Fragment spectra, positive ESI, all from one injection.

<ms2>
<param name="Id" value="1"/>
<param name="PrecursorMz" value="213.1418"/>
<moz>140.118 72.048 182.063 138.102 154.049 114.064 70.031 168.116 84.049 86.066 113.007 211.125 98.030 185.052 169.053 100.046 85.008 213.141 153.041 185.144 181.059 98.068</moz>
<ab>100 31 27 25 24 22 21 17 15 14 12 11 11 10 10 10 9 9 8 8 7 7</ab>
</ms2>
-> Unknown. tR 3.0 min.

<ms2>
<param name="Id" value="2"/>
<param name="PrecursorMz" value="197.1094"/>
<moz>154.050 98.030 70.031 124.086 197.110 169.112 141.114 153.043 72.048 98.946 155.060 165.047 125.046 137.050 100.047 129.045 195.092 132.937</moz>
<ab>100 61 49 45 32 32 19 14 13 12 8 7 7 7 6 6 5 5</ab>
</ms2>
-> Unknown. tR 3.9 min.

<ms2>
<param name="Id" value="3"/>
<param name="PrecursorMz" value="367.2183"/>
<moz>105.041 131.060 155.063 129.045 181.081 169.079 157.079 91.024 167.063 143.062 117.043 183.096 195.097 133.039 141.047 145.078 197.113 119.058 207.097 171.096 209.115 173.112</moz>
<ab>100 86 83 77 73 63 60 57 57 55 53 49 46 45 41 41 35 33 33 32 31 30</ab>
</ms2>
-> By mass alone: 131.060 C8H7N2+, 129.045 C8H5N2+. tR 3.9 min.

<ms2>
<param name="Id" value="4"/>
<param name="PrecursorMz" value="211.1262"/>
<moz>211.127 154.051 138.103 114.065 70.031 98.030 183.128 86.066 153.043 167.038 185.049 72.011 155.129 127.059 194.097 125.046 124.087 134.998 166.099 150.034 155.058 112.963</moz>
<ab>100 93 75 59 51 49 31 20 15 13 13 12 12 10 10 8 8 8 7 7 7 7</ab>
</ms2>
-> Unknown. tR 4.0 min.

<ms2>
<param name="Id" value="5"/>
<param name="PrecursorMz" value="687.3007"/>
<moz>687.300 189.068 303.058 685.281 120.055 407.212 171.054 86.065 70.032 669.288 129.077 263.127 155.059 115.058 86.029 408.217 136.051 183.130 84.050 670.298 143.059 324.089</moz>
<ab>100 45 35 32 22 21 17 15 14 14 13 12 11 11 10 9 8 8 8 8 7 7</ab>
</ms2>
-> Ion formula probably C34H48NaO13+. A better scan would help confirm this. tR 4.0 min.

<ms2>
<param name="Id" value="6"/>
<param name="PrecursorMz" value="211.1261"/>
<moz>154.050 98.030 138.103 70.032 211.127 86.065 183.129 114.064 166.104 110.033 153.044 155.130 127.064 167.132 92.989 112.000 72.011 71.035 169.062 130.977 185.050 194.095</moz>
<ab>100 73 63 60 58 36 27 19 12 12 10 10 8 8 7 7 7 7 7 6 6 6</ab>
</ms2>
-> Precursor loses CH3NO to 166.104. tR 4.0 min.

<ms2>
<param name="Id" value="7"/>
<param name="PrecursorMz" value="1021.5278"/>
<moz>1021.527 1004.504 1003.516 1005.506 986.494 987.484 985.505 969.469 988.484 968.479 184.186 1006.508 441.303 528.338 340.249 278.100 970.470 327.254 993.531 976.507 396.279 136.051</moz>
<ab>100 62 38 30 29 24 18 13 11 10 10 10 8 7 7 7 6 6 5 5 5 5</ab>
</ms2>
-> Precursor loses H2O to 1003.516, 2 H2O to 985.505. tR 4.0 min.

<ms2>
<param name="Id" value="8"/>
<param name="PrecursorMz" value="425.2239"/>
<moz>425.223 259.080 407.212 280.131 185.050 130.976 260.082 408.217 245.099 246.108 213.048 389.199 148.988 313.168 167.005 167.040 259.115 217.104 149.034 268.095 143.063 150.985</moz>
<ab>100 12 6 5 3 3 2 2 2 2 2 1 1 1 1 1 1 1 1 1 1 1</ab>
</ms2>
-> Precursor loses H2O to 407.212. tR 4.2 min.

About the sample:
Organism or sample type: Micrococcus sp.
Acquired on: impact HD
Sample metadata: medium: TSB; setting: human skin isolate; extract: SPE HLB, 100% MeOH elution; material: culture extract of skin isolate
Title: Human Skin Microbiome Isolates
Keywords: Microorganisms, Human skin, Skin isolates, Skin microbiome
